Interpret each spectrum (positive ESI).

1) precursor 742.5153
107.086	23	C8H11+
125.096	48	C8H13O+
149.095	35	C10H13O+
159.120	15
177.121	14
265.178	16	C16H25O3+
275.200	12	C18H27O2+
639.422	19	C39H59O7+
657.438	61	C39H61O8+ (CH11NO3 lost)
658.439	20
675.445	100	C39H63O9+ (CH9NO2 lost)
676.445	22	C38H62NO9+ (C2H10O2 lost)
707.478	18	C40H67O10+ (H2O + NH3 lost)
742.514	39	precursor
Identity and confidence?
Best ion formula, uncertain: C40H72NO11+. Retention 268 s.

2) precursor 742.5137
125.097	45	C8H13O+
137.090	13
149.100	17
153.091	18	C9H13O2+
167.106	19	C10H15O2+
171.100	18	C9H15O3+
223.131	13	C13H19O3+
449.288	13	C26H41O6+
639.427	16	C39H59O7+
657.433	33	C39H61O8+ (CH11NO3 lost)
658.446	11	C35H64NO10+ (C5H8O lost)
675.446	23	C39H63O9+ (CH9NO2 lost)
676.468	12	C35H66NO11+ (C5H6 lost)
742.513	100	precursor
Identity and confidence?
Best ion formula, uncertain: C40H72NO11+. Retention 322 s.

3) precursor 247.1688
83.042	5
83.061	5	C4H7N2+
107.062	5
124.086	100	C6H10N3+
148.085	16
165.112	14	C8H13N4+ (C4H6N2 lost)
Annotation?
Best ion formula, uncertain: C12H19N6+. Retention 470 s.

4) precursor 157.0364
79.021	100	C2H7OS+ (C2H6OS lost)
86.991	8
95.008	13
96.001	8
104.014	6
Best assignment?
Composition C4H13O2S2+; not identified further. A better scan would help confirm this. Retention 477 s.

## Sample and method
Acquired on: Maxis II HD Bruker q-TOF
Study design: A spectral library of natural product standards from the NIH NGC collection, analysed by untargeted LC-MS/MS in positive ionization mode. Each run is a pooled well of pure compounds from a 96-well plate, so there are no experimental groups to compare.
Run type: standard
Material: 3-hydroxy-4-(2,6,7-trihydroxy-6-methylheptan-2-yl)benzoic acid
Data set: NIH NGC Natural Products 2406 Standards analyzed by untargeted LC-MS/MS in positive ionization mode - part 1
